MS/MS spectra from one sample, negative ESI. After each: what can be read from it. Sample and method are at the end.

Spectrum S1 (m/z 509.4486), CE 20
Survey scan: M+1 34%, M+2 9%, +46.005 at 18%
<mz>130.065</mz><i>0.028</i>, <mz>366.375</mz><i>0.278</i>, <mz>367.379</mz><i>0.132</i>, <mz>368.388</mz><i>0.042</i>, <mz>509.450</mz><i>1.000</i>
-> [M-H]- of C34H58N2O; probably tryptamine-C24:0, CCCCCCCCCCCCCCCCCCCCCCCC(=O)NCCc1c[nH]c2ccccc12 or a near isomer. Likely class: Indoles and derivatives. Estimated probability 0.71. RT 263 s.
Possible structures for C34H58N2O [M-H]- (probability): tryptamine-C24:0, CCCCCCCCCCCCCCCCCCCCCCCC(=O)NCCc1c[nH]c2ccccc12 (0.71); not listed (0.29)

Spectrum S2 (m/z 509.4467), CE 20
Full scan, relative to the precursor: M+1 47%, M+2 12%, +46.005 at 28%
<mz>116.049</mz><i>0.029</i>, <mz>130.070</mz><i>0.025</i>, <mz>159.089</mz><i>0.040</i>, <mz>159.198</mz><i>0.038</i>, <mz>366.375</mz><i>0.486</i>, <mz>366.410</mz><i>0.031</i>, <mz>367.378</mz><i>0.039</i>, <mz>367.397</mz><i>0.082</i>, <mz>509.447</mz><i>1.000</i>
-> Tentatively tryptamine-C24:0, CCCCCCCCCCCCCCCCCCCCCCCC(=O)NCCc1c[nH]c2ccccc12 or a related isomer (C34H58N2O, [M-H]-). This scan alone may not settle the call. Estimated probability 0.69. RT 264 s.
Possible structures for C34H58N2O [M-H]- (probability): tryptamine-C24:0, CCCCCCCCCCCCCCCCCCCCCCCC(=O)NCCc1c[nH]c2ccccc12 (0.69); not listed (0.31)

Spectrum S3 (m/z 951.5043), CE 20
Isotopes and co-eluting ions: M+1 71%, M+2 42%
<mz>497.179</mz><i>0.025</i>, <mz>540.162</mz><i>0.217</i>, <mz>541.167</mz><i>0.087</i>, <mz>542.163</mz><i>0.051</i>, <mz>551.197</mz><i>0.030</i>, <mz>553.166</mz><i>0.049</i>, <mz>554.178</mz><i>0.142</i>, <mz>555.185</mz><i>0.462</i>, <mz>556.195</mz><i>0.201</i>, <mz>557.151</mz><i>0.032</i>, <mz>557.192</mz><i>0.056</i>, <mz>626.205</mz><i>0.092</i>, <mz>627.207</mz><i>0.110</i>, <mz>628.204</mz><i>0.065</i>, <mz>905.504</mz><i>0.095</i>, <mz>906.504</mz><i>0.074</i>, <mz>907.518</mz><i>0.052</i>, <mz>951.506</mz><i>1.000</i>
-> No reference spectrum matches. No confident formula. Neutral losses: CO2 to 907.518, CH2O2 to 905.504. RT 265 s.

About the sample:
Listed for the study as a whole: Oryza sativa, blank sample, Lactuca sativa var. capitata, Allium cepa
MS platform: Waters Xevo G2 Q-Tof
Sample: tissue: leaf, stem; growth med: soil (promix and vermiculite); organism: Arctium lappa; cultivar: Yanagawarisou
Title: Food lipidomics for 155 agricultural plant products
